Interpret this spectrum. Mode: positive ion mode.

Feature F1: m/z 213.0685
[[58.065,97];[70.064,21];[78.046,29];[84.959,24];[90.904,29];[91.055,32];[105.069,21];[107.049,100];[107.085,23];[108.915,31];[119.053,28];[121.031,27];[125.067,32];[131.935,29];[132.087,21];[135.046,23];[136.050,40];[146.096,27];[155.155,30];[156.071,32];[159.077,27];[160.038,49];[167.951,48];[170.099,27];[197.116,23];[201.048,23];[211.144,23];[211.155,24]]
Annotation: Low-mass fragments fit 107.085 C8H11+, 105.069 C8H9+, 91.055 C7H7+, 58.065 C3H8N+. Elutes at 7.0 min.

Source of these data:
Organism or sample type: Dictyotales
Mass spectrometer: UHPLC-ESI-MS qTof
Preparation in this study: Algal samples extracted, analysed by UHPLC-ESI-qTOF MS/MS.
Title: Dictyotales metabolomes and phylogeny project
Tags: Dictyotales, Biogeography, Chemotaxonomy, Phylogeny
